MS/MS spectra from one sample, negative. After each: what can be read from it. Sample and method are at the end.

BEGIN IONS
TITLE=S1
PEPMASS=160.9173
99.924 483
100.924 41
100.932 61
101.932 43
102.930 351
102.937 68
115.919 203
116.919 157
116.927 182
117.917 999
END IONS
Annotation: Reads as inorganic or metal-containing ion. Estimated probability 0.80. The spectrum may be mixed. Eluted at 636 s. Energy setting: 21.5.

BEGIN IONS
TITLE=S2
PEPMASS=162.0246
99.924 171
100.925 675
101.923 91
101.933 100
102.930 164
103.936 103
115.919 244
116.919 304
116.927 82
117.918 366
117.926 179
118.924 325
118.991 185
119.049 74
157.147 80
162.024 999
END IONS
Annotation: Reads as inorganic or metal-containing ion. Estimated probability 0.80. The spectrum may be mixed. Eluted at 632 s. Energy setting: 21.5.

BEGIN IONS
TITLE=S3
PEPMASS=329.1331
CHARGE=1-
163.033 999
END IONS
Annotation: Tentative composition C18H21N2O2S-. Estimated probability 0.54. Eluted at 612 s. Energy setting: 21.5.
Fragment ions: m/z 163.033 C8H7N2S- (loss of C10H14O2)

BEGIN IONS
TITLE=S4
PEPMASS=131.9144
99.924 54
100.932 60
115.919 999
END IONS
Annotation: Reads as inorganic or metal-containing ion. This scan alone may not settle the call. Estimated probability 0.78. Eluted at 630 s. Energy setting: 21.5.

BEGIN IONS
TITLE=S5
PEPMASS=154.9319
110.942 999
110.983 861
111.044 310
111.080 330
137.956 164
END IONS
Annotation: Reads as inorganic or metal-containing ion. Estimated probability 0.80. Eluted at 645 s. Energy setting: 21.5.

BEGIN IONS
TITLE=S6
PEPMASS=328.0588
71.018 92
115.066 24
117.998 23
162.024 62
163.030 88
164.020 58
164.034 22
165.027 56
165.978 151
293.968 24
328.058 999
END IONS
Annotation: Tentative composition C16H14N3OS2-. Eluted at 633 s. Energy setting: 21.5.

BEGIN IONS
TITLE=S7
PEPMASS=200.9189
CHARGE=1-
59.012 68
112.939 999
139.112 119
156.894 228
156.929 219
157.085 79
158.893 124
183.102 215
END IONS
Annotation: Reads as inorganic or metal-containing ion. Estimated probability 0.80. The spectrum may be mixed. Eluted at 615 s. Energy setting: 21.5.

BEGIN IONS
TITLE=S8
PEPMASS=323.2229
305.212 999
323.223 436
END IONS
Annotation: Likely formula C19H32O4 ([M-H]-, ion C19H31O4-). Estimated probability 0.73. Eluted at 639 s. Energy setting: 21.5.
Fragment ions: m/z 323.223 C19H31O4- precursor; m/z 305.212 C19H29O3- (loss of H2O)

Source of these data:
Source: Solanum lycopersicum
Acquired on: Thermo Q Exactive Plus Orbitrap
Material: roots
Strain: Moneymaker
Extract: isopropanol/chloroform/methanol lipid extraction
Treatment: control (no waterlogging)
Method: C30 reversed phase, negative mode
Sample: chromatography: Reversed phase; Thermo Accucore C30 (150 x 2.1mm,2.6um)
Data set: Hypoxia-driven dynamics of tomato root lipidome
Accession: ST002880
